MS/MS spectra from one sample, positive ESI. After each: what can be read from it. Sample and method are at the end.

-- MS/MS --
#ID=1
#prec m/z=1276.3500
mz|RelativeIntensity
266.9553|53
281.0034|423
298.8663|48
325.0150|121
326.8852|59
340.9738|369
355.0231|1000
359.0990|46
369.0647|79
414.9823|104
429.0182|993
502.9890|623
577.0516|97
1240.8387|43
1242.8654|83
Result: Reads as siloxane background ion. This scan alone may not settle the call. Elutes at 26.2 min.

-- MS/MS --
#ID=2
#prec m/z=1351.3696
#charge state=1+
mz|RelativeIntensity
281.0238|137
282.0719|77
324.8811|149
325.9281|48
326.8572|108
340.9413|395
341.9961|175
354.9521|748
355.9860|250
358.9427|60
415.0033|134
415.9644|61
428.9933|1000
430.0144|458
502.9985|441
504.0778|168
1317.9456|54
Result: Reads as siloxane background ion. This scan alone may not settle the call. Elutes at 26.3 min.

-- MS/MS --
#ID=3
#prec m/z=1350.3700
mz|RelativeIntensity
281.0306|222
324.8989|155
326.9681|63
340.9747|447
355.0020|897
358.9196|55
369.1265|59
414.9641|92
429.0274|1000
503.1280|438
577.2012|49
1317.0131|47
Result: Reads as siloxane background ion. This scan alone may not settle the call. Elutes at 26.3 min.

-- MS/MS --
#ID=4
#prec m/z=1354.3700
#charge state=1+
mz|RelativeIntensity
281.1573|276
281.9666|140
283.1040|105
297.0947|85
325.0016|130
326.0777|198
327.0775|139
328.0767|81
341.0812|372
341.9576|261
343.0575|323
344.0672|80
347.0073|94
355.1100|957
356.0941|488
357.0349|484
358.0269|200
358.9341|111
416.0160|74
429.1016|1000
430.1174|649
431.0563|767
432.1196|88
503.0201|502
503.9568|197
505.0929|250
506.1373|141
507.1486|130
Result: Reads as siloxane background ion. This scan alone may not settle the call. Elutes at 26.3 min.

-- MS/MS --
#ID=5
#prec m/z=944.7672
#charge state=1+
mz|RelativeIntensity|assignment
337.2154|55|C23H29O2+
597.4832|60|
599.4538|1000|C37H61NO5+•
601.4766|43|
623.4543|156|C39H61NO5+•
647.4440|223|
927.6717|426|
Result: Ion formula C61H102NO6+; adduct and structure open. Class: Glycerolipids. This scan alone may not settle the call. Elutes at 26.4 min.

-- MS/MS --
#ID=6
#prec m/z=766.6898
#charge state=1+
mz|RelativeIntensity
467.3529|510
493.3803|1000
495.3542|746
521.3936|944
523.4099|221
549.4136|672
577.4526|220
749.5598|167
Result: Ion formula C47H92NO6+; adduct and structure open. This scan alone may not settle the call. Much of the strong signal is not assigned to this ion. Elutes at 26.5 min.

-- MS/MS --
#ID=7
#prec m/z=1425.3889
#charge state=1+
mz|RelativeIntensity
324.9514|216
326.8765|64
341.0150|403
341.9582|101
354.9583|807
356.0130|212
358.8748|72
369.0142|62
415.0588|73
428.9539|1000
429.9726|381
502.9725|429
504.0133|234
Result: Reads as siloxane background ion. This scan alone may not settle the call. Elutes at 26.6 min.

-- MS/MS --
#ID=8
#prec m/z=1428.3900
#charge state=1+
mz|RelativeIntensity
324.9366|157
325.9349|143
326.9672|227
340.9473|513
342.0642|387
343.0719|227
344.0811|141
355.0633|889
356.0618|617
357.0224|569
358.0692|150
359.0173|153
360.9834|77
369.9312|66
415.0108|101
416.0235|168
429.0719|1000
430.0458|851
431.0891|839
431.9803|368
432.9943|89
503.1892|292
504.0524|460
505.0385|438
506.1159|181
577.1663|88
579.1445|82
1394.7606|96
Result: Reads as siloxane background ion. This scan alone may not settle the call. Elutes at 26.6 min.

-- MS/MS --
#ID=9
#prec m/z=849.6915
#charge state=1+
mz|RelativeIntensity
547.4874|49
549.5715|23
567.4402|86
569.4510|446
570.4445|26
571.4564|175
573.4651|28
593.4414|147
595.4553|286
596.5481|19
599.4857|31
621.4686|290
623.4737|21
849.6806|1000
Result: Ion formula C53H94NaO6+; adduct and structure open. Another ion of the same compound would help confirm this. Elutes at 26.7 min.

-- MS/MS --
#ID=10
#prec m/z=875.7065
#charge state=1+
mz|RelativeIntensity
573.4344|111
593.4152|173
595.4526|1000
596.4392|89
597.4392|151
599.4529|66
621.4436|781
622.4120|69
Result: Ion formula C55H96NaO6+; adduct and structure open. This scan alone may not settle the call. Elutes at 26.7 min.

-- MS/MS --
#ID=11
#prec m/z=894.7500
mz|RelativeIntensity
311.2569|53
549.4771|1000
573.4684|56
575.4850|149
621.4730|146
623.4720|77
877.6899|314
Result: Ion formula probably C57H100NO6+. Elutes at 26.8 min.

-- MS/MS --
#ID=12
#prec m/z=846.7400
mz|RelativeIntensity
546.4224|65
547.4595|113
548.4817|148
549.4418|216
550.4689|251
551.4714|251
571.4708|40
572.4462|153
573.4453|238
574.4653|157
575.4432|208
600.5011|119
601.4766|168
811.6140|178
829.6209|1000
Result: Ion formula probably C53H98NO6+. The selected precursor is its M+2 isotope peak. Elutes at 26.8 min.

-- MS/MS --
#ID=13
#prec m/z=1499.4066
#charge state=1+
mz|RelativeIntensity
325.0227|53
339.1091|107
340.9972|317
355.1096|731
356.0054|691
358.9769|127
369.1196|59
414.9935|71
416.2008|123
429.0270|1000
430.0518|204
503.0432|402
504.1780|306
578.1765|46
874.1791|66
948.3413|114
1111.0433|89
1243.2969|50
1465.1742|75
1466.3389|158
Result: Reads as siloxane background ion. This scan alone may not settle the call. Elutes at 26.9 min.

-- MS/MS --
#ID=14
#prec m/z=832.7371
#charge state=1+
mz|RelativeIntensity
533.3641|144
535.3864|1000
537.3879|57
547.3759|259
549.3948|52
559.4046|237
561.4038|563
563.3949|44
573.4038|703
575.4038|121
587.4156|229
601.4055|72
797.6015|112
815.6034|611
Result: Ion formula probably C52H98NO6+. Much of the strong signal is not assigned to this ion. Elutes at 26.9 min.

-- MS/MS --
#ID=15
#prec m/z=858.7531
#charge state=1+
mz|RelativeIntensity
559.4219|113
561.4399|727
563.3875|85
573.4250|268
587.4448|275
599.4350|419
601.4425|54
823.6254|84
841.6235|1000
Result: Ion formula C54H100NO6+; adduct and structure open. This scan alone may not settle the call. Much of the strong signal is not assigned to this ion. Elutes at 26.9 min.

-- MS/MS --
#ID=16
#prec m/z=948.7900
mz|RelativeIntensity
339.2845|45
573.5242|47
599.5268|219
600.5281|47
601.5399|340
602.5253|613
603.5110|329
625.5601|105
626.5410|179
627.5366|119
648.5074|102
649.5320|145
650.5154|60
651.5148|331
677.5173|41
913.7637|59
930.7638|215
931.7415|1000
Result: Ion formula probably C61H104NO6+. The selected precursor is its M+2 isotope peak. Elutes at 27.0 min.

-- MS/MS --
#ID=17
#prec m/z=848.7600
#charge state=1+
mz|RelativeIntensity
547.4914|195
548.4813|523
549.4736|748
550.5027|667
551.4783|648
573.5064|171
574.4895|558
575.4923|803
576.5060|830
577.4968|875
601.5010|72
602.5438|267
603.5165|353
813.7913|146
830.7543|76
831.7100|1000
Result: Ion formula probably C53H100NO6+. The selected precursor is its M+2 isotope peak. Elutes at 27.1 min.

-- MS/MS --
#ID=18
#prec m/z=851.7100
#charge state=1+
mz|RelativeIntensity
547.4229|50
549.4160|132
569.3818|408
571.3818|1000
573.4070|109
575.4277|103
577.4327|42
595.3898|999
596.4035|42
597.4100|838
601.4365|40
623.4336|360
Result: Ion formula C53H96NaO6+; adduct and structure open. This scan alone may not settle the call. Elutes at 27.1 min.

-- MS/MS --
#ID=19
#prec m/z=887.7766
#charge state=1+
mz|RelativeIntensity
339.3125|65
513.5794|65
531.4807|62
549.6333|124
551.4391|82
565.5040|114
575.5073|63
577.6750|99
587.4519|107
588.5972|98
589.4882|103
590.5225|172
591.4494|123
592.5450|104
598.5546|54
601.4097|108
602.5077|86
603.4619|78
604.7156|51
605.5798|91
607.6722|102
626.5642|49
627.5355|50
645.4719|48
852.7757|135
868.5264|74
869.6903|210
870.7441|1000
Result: Ion formula probably C55H103N2O6+. Another ion of the same compound would help confirm this. Elutes at 27.2 min.

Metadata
Sample origin: Homo sapiens
Instrument: LTQ Velos ETD
Preparation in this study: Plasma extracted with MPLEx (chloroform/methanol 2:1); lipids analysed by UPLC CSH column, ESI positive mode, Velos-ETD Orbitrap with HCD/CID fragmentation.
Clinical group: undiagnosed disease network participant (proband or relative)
Material: blood plasma
Method: LC-MS/MS lipidomics, positive mode
Title: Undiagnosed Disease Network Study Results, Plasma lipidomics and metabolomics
